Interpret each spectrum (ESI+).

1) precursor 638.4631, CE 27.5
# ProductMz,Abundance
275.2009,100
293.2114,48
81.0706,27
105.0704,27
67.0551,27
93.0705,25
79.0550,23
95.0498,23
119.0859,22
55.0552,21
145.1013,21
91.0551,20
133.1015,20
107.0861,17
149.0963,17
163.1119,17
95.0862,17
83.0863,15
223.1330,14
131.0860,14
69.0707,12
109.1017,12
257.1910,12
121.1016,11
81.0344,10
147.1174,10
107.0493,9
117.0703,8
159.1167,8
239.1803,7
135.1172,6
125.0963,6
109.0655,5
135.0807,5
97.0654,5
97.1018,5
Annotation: Ion C36H64NO8+, likely [M+NH4]+ of C36H60O8; structure open. Estimated probability 0.76.
Fragment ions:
- 55.0552 = C4H7+
- 67.0551 = C5H7+
- 69.0707 = C5H9+
- 79.0550 = C6H7+
- 81.0344 = C5H5O+
- 81.0706 = C6H9+
- 83.0863 = C6H11+
- 91.0551 = C7H7+
- 93.0705 = C7H9+
- 95.0498 = C6H7O+
- 95.0862 = C7H11+
- 97.0654 = C6H9O+
- 97.1018 = C7H13+
- 105.0704 = C8H9+
- 107.0493 = C7H7O+
- 107.0861 = C8H11+
- 109.0655 = C7H9O+
- 109.1017 = C8H13+
- 117.0703 = C9H9+
- 119.0859 = C9H11+
- 121.1016 = C9H13+
- 125.0963 = C8H13O+
- 131.0860 = C10H11+
- 133.1015 = C10H13+
- 135.0807 = C9H11O+
- 135.1172 = C10H15+
- 145.1013 = C11H13+
- 147.1174 = C11H15+
- 149.0963 = C10H13O+
- 159.1167 = C12H15+
- 163.1119 = C11H15O+
- 223.1330 = C13H19O3+
- 239.1803 = C18H23+
- 257.1910 = C18H25O+
- 275.2009 = C18H27O2+
- 293.2114 = C18H29O3+

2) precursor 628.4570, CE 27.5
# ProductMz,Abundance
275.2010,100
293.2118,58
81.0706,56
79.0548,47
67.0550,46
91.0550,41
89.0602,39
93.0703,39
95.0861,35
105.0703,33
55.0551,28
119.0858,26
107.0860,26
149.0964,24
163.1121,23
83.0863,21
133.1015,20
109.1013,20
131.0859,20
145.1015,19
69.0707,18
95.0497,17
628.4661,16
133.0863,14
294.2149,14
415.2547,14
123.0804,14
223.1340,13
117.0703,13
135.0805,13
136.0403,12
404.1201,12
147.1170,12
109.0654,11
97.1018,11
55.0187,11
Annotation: Ion formula probably C38H62NO6+. Estimated probability 0.82.
Fragment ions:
- 55.0187 = C3H3O+
- 55.0551 = C4H7+
- 67.0550 = C5H7+
- 69.0707 = C5H9+
- 79.0548 = C6H7+
- 81.0706 = C6H9+
- 83.0863 = C6H11+
- 91.0550 = C7H7+
- 93.0703 = C7H9+
- 95.0497 = C6H7O+
- 95.0861 = C7H11+
- 97.1018 = C7H13+
- 105.0703 = C8H9+
- 107.0860 = C8H11+
- 109.0654 = C7H9O+
- 109.1013 = C8H13+
- 117.0703 = C9H9+
- 119.0858 = C9H11+
- 123.0804 = C8H11O+
- 131.0859 = C10H11+
- 133.1015 = C10H13+
- 135.0805 = C9H11O+
- 136.0403 = C7H6NO2+
- 145.1015 = C11H13+
- 147.1170 = C11H15+
- 149.0964 = C10H13O+
- 163.1121 = C11H15O+
- 223.1340 = C13H19O3+
- 275.2010 = C18H27O2+
- 293.2118 = C18H29O3+

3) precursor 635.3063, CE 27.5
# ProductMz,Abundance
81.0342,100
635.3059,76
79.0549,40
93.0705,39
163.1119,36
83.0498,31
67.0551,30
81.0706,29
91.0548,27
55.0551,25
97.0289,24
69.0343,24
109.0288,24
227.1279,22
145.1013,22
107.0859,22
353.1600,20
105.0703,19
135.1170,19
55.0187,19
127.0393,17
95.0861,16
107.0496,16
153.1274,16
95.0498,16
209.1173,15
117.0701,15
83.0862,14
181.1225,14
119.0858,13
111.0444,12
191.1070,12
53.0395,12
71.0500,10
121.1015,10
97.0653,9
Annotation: Formula candidates: C33H47O12+, score 0.53. If right, neutral C33H46O12, [M+H]+. If C33H47O12+: assigned ions: 353.1600 C18H25O7+, 227.1279 C12H19O4+, 209.1173 C12H17O3+, 191.1070 C12H15O2+, 181.1225 C11H17O2+, 163.1119 C11H15O+, 153.1274 C10H17O+, 145.1013 C11H13+, 135.1170 C10H15+, 127.0393 C6H7O3+, 121.1015 C9H13+, 119.0858 C9H11+, 117.0701 C9H9+, 111.0444 C6H7O2+, 109.0288 C6H5O2+, 107.0859 C8H11+, 107.0496 C7H7O+, 105.0703 C8H9+, 97.0653 C6H9O+, 97.0289 C5H5O2+, 95.0861 C7H11+, 95.0498 C6H7O+, 93.0705 C7H9+, 91.0548 C7H7+, 83.0862 C6H11+, 83.0498 C5H7O+, 81.0706 C6H9+, 81.0342 C5H5O+, 79.0549 C6H7+, 71.0500 C4H7O+, 69.0343 C4H5O+, 67.0551 C5H7+, 55.0551 C4H7+, 55.0187 C3H3O+, 53.0395 C4H5+.

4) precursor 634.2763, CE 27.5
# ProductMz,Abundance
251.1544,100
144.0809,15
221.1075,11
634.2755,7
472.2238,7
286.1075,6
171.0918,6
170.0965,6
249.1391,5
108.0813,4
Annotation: Fragments with one fitting formula: 171.0918 C11H11N2+, 170.0965 C12H12N+, 144.0809 C10H10N+. Formula candidates: C34H40N3O9+, score 0.14.

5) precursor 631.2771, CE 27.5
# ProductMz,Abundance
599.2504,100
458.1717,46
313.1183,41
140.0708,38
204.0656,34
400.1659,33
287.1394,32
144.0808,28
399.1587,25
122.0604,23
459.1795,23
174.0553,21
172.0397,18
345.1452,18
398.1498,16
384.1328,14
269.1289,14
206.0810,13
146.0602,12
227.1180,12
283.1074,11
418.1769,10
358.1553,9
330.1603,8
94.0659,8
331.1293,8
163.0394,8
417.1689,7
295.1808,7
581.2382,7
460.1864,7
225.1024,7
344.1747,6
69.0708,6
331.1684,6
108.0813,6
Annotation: Tentatively C=CC1=C(C)C(=Cc2[nH]c(C3c4[nH]c(CC5NC(=O)C(C)=C5CCO)c(C)c4C(=O)C3C(=O)OC)c(CCC(=O)O)c2C)NC1=O or a related isomer (C34H38N4O8, [M+H]+). Class: Tetrapyrroles and derivatives. Estimated probability 0.51.
Fragment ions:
- 69.0708 = C5H9+
- 94.0659 = C6H8N+
- 108.0813 = C7H10N+
- 122.0604 = C7H8NO+
- 140.0708 = C7H10NO2+
- 144.0808 = C10H10N+
- 146.0602 = C9H8NO+
- 163.0394 = C9H7O3+
- 172.0397 = C10H6NO2+
- 174.0553 = C10H8NO2+
- 204.0656 = C11H10NO3+
- 206.0810 = C11H12NO3+
- 225.1024 = C14H13N2O+
- 227.1180 = C14H15N2O+
- 269.1289 = C16H17N2O2+
- 283.1074 = C16H15N2O3+
- 287.1394 = C16H19N2O3+
- 295.1808 = C19H23N2O+
- 313.1183 = C17H17N2O4+
- 330.1603 = C21H20N3O+
- 331.1293 = C17H19N2O5+
- 345.1452 = C18H21N2O5+
- 358.1553 = C22H20N3O2+
- 384.1328 = C20H20N2O6+•
- 398.1498 = C24H20N3O3+
- 400.1659 = C24H22N3O3+
- 418.1769 = C24H24N3O4+
- 458.1717 = C26H24N3O5+
- 460.1864 = C26H26N3O5+
- 599.2504 = C33H35N4O7+
Chance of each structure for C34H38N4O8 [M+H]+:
- C=CC1=C(C)C(=Cc2[nH]c(C3c4[nH]c(CC5NC(=O)C(C)=C5CCO)c(C)c4C(=O)C3C(=O)OC)c(CCC(=O)O)c2C)NC1=O (0.38)
- C=CC1=C(C)C(c2[nH]c(C3c4[nH]c(Cc5[nH]c(C=O)c(C)c5CCO)c(C)c4C(=O)C3C(=O)OC)c(CCC(=O)O)c2C)NC1=O (0.06)
- none of these (0.56)

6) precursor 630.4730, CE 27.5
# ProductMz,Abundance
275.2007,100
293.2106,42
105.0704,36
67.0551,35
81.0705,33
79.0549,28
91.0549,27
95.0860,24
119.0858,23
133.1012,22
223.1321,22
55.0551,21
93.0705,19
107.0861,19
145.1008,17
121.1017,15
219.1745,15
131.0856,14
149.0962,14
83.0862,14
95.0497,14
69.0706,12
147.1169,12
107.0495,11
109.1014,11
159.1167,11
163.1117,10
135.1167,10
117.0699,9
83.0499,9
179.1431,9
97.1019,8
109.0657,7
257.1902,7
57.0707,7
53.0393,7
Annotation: Ion formula probably C38H64NO6+. Estimated probability 0.86.
Fragment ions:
- 53.0393 = C4H5+
- 55.0551 = C4H7+
- 57.0707 = C4H9+
- 67.0551 = C5H7+
- 69.0706 = C5H9+
- 79.0549 = C6H7+
- 81.0705 = C6H9+
- 83.0499 = C5H7O+
- 83.0862 = C6H11+
- 91.0549 = C7H7+
- 93.0705 = C7H9+
- 95.0497 = C6H7O+
- 95.0860 = C7H11+
- 97.1019 = C7H13+
- 105.0704 = C8H9+
- 107.0495 = C7H7O+
- 107.0861 = C8H11+
- 109.0657 = C7H9O+
- 109.1014 = C8H13+
- 117.0699 = C9H9+
- 119.0858 = C9H11+
- 121.1017 = C9H13+
- 131.0856 = C10H11+
- 133.1012 = C10H13+
- 135.1167 = C10H15+
- 145.1008 = C11H13+
- 147.1169 = C11H15+
- 149.0962 = C10H13O+
- 159.1167 = C12H15+
- 163.1117 = C11H15O+
- 179.1431 = C12H19O+
- 219.1745 = C15H23O+
- 257.1902 = C18H25O+
- 275.2007 = C18H27O2+
- 293.2106 = C18H29O3+

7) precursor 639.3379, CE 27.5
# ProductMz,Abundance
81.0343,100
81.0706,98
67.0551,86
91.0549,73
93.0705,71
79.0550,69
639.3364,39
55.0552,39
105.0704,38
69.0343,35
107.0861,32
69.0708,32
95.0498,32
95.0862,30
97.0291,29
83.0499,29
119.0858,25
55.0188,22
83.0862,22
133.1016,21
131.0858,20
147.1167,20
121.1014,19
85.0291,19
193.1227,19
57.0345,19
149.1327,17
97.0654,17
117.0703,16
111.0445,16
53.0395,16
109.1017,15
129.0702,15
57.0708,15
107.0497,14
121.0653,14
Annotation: Fragments with one fitting formula: 149.1327 C11H17+, 147.1167 C11H15+, 133.1016 C10H13+, 131.0858 C10H11+, 129.0702 C10H9+, 121.1014 C9H13+, 121.0653 C8H9O+, 119.0858 C9H11+, 117.0703 C9H9+, 111.0445 C6H7O2+, 109.1017 C8H13+, 107.0861 C8H11+, 107.0497 C7H7O+, 105.0704 C8H9+, 97.0654 C6H9O+, 97.0291 C5H5O2+, 95.0862 C7H11+, 95.0498 C6H7O+, 93.0705 C7H9+, 91.0549 C7H7+, 85.0291 C4H5O2+, 83.0862 C6H11+, 83.0499 C5H7O+, 81.0706 C6H9+, 81.0343 C5H5O+, 79.0550 C6H7+.

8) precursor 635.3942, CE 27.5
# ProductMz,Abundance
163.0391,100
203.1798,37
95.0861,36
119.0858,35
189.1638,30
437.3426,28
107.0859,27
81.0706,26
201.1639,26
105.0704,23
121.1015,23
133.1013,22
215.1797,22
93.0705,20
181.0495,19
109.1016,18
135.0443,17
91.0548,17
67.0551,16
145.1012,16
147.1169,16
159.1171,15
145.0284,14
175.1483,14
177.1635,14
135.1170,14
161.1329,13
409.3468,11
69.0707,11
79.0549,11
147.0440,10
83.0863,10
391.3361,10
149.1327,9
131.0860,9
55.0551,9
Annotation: Tentatively CC1(C)CCC2(C(=O)O)CCC3(C)C(=CCC4C5(C)CC(O)C(OC(=O)C=Cc6ccc(O)c(O)c6)C(C)(C)C5CCC43C)C2C1 or a related isomer (C39H54O7, [M+H]+). Estimated probability 0.51.
Fragment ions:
- 55.0551 = C4H7+
- 67.0551 = C5H7+
- 69.0707 = C5H9+
- 79.0549 = C6H7+
- 81.0706 = C6H9+
- 83.0863 = C6H11+
- 91.0548 = C7H7+
- 93.0705 = C7H9+
- 95.0861 = C7H11+
- 105.0704 = C8H9+
- 107.0859 = C8H11+
- 109.1016 = C8H13+
- 119.0858 = C9H11+
- 121.1015 = C9H13+
- 131.0860 = C10H11+
- 133.1013 = C10H13+
- 135.0443 = C8H7O2+
- 135.1170 = C10H15+
- 145.0284 = C9H5O2+
- 145.1012 = C11H13+
- 147.0440 = C9H7O2+
- 147.1169 = C11H15+
- 149.1327 = C11H17+
- 159.1171 = C12H15+
- 161.1329 = C12H17+
- 163.0391 = C9H7O3+
- 175.1483 = C13H19+
- 177.1635 = C13H21+
- 181.0495 = C9H9O4+
- 189.1638 = C14H21+
- 201.1639 = C15H21+
- 203.1798 = C15H23+
- 215.1797 = C16H23+
- 391.3361 = C29H43+
- 409.3468 = C29H45O+
- 437.3426 = C30H45O2+
Chance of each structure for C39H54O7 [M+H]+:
- 2-O-caffeoyl maslinic acid, CC1(C)CCC2(C(=O)O)CCC3(C)C(=CCC4C5(C)CC(OC(=O)C=Cc6ccc(O)c(O)c6)C(O)C(C)(C)C5CCC43C)C2C1 (0.08)
- CC1(C)CCC2(C(=O)O)CCC3(C)C(=CCC4C5(C)CC(O)C(OC(=O)C=Cc6ccc(O)c(O)c6)C(C)(C)C5CCC43C)C2C1 (0.03)
- none of these (0.89)

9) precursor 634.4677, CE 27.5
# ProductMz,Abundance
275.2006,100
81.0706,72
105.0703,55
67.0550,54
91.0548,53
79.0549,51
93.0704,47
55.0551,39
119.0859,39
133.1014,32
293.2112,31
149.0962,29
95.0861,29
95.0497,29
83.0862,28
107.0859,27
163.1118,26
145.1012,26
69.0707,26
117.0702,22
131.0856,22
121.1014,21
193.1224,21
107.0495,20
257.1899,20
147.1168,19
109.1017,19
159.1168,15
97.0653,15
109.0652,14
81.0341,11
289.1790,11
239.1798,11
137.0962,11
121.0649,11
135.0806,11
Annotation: Ion formula probably C37H64NO7+. Estimated probability 0.60.
Fragment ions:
- 55.0551 = C4H7+
- 67.0550 = C5H7+
- 69.0707 = C5H9+
- 79.0549 = C6H7+
- 81.0341 = C5H5O+
- 81.0706 = C6H9+
- 83.0862 = C6H11+
- 91.0548 = C7H7+
- 93.0704 = C7H9+
- 95.0497 = C6H7O+
- 95.0861 = C7H11+
- 97.0653 = C6H9O+
- 105.0703 = C8H9+
- 107.0495 = C7H7O+
- 107.0859 = C8H11+
- 109.0652 = C7H9O+
- 109.1017 = C8H13+
- 117.0702 = C9H9+
- 119.0859 = C9H11+
- 121.0649 = C8H9O+
- 121.1014 = C9H13+
- 131.0856 = C10H11+
- 133.1014 = C10H13+
- 135.0806 = C9H11O+
- 137.0962 = C9H13O+
- 145.1012 = C11H13+
- 147.1168 = C11H15+
- 149.0962 = C10H13O+
- 159.1168 = C12H15+
- 163.1118 = C11H15O+
- 193.1224 = C12H17O2+
- 239.1798 = C18H23+
- 257.1899 = C18H25O+
- 275.2006 = C18H27O2+
- 293.2112 = C18H29O3+

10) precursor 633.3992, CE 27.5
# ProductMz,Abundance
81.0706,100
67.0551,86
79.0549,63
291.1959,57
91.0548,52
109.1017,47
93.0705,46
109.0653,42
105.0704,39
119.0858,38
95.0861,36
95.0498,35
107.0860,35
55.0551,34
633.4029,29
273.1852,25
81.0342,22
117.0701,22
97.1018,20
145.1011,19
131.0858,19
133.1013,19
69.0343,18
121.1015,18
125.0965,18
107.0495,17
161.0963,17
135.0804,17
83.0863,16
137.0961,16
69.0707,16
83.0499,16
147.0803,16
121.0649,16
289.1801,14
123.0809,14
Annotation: Fragments with one fitting formula: 145.1011 C11H13+, 137.0961 C9H13O+, 135.0804 C9H11O+, 133.1013 C10H13+, 131.0858 C10H11+, 125.0965 C8H13O+, 123.0809 C8H11O+, 121.1015 C9H13+, 121.0649 C8H9O+, 119.0858 C9H11+, 117.0701 C9H9+, 109.1017 C8H13+, 109.0653 C7H9O+, 107.0860 C8H11+, 107.0495 C7H7O+, 105.0704 C8H9+, 97.1018 C7H13+, 95.0861 C7H11+, 95.0498 C6H7O+, 93.0705 C7H9+, 91.0548 C7H7+, 83.0863 C6H11+, 83.0499 C5H7O+, 81.0706 C6H9+, 81.0342 C5H5O+, 79.0549 C6H7+.

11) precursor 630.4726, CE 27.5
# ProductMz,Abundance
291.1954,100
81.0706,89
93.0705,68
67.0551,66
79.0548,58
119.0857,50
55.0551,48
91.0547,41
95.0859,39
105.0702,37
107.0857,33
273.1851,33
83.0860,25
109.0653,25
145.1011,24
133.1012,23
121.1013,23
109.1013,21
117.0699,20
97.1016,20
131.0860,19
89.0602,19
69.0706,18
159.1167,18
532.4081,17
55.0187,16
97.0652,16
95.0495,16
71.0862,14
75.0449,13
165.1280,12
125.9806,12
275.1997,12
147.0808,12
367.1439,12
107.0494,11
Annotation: Ion formula probably C38H64NO6+. Estimated probability 0.82.
Fragment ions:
- 55.0187 = C3H3O+
- 55.0551 = C4H7+
- 67.0551 = C5H7+
- 69.0706 = C5H9+
- 71.0862 = C5H11+
- 75.0449 = C3H7O2+
- 79.0548 = C6H7+
- 81.0706 = C6H9+
- 83.0860 = C6H11+
- 91.0547 = C7H7+
- 93.0705 = C7H9+
- 95.0495 = C6H7O+
- 95.0859 = C7H11+
- 97.0652 = C6H9O+
- 97.1016 = C7H13+
- 105.0702 = C8H9+
- 107.0494 = C7H7O+
- 107.0857 = C8H11+
- 109.0653 = C7H9O+
- 109.1013 = C8H13+
- 117.0699 = C9H9+
- 119.0857 = C9H11+
- 121.1013 = C9H13+
- 131.0860 = C10H11+
- 133.1012 = C10H13+
- 145.1011 = C11H13+
- 147.0808 = C10H11O+
- 159.1167 = C12H15+
- 165.1280 = C11H17O+
- 273.1851 = C18H25O2+
- 291.1954 = C18H27O3+

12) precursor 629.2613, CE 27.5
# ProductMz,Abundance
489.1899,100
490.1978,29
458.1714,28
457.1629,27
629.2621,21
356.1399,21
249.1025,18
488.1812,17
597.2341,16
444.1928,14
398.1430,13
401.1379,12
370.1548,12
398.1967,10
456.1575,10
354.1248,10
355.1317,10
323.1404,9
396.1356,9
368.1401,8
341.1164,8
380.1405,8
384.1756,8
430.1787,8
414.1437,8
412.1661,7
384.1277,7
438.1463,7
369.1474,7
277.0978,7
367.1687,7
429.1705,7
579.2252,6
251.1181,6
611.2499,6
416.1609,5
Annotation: Formula candidates: C34H37N4O8+, score 0.28.

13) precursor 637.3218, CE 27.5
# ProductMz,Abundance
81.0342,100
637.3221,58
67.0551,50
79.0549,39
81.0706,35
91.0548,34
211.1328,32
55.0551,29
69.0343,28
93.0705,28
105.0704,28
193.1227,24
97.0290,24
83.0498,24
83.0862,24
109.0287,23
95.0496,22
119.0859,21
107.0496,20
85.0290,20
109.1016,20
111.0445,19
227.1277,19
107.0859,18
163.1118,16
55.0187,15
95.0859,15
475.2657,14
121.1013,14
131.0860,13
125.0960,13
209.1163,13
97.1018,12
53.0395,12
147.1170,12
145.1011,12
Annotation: Ion formula probably C33H49O12+. Estimated probability 0.56.
Fragment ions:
- 53.0395 = C4H5+
- 55.0187 = C3H3O+
- 55.0551 = C4H7+
- 67.0551 = C5H7+
- 69.0343 = C4H5O+
- 79.0549 = C6H7+
- 81.0342 = C5H5O+
- 81.0706 = C6H9+
- 83.0498 = C5H7O+
- 83.0862 = C6H11+
- 85.0290 = C4H5O2+
- 91.0548 = C7H7+
- 93.0705 = C7H9+
- 95.0496 = C6H7O+
- 95.0859 = C7H11+
- 97.0290 = C5H5O2+
- 97.1018 = C7H13+
- 105.0704 = C8H9+
- 107.0496 = C7H7O+
- 107.0859 = C8H11+
- 109.0287 = C6H5O2+
- 109.1016 = C8H13+
- 111.0445 = C6H7O2+
- 119.0859 = C9H11+
- 121.1013 = C9H13+
- 125.0960 = C8H13O+
- 131.0860 = C10H11+
- 145.1011 = C11H13+
- 147.1170 = C11H15+
- 163.1118 = C11H15O+
- 193.1227 = C12H17O2+
- 211.1328 = C12H19O3+
- 227.1277 = C12H19O4+
- 637.3221 = C33H49O12+ (precursor)

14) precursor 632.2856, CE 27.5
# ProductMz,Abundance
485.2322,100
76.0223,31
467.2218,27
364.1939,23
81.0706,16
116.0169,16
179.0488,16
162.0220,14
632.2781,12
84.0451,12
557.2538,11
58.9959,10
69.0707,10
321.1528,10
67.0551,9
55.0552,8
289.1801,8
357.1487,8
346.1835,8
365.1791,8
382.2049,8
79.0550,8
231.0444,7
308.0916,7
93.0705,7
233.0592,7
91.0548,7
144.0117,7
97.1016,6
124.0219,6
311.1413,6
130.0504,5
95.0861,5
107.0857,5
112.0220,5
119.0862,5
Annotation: Precursor loses C2H5NO2 to 557.2538. Fragments with one fitting formula: 130.0504 C5H8NO3+, 119.0862 C9H11+, 107.0857 C8H11+, 97.1016 C7H13+, 95.0861 C7H11+, 93.0705 C7H9+, 91.0548 C7H7+, 84.0451 C4H6NO+, 81.0706 C6H9+, 79.0550 C6H7+.

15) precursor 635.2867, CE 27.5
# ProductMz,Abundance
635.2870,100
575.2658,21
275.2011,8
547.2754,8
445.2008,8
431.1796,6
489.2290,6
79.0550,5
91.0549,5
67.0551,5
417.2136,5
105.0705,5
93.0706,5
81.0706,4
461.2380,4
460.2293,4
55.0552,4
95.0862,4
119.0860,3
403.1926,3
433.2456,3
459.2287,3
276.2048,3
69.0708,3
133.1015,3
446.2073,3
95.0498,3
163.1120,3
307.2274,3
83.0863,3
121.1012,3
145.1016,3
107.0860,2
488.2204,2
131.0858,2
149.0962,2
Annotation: Precursor loses C2H4O2 to 575.2658, C6H10O4 to 489.2290. Fragments with one fitting formula: 163.1120 C11H15O+, 149.0962 C10H13O+, 145.1016 C11H13+, 133.1015 C10H13+, 131.0858 C10H11+, 121.1012 C9H13+, 119.0860 C9H11+, 107.0860 C8H11+, 105.0705 C8H9+, 95.0862 C7H11+, 95.0498 C6H7O+, 93.0706 C7H9+, 91.0549 C7H7+, 81.0706 C6H9+.

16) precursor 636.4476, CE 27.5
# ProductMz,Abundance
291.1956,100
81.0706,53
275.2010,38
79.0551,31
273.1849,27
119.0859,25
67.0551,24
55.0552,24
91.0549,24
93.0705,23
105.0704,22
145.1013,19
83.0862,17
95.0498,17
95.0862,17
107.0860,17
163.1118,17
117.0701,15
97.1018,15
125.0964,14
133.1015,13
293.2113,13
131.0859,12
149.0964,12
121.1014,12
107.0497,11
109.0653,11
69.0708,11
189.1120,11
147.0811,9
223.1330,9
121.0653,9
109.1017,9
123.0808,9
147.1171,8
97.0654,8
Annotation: Ion C36H62NO8+, likely [M+NH4]+ of C36H58O8; structure open. Estimated probability 0.77.
Fragment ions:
- 55.0552 = C4H7+
- 67.0551 = C5H7+
- 69.0708 = C5H9+
- 79.0551 = C6H7+
- 81.0706 = C6H9+
- 83.0862 = C6H11+
- 91.0549 = C7H7+
- 93.0705 = C7H9+
- 95.0498 = C6H7O+
- 95.0862 = C7H11+
- 97.0654 = C6H9O+
- 97.1018 = C7H13+
- 105.0704 = C8H9+
- 107.0497 = C7H7O+
- 107.0860 = C8H11+
- 109.0653 = C7H9O+
- 109.1017 = C8H13+
- 117.0701 = C9H9+
- 119.0859 = C9H11+
- 121.0653 = C8H9O+
- 121.1014 = C9H13+
- 123.0808 = C8H11O+
- 125.0964 = C8H13O+
- 131.0859 = C10H11+
- 133.1015 = C10H13+
- 145.1013 = C11H13+
- 147.0811 = C10H11O+
- 147.1171 = C11H15+
- 149.0964 = C10H13O+
- 163.1118 = C11H15O+
- 189.1120 = C9H17O4+
- 223.1330 = C13H19O3+
- 273.1849 = C18H25O2+
- 275.2010 = C18H27O2+
- 291.1956 = C18H27O3+
- 293.2113 = C18H29O3+

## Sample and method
Source given for the study: Nyssa sinensis
MS platform: Q Exactive
Study: Reference metabolome of Nyssa sinensis, several tissues, redundant spectra removed
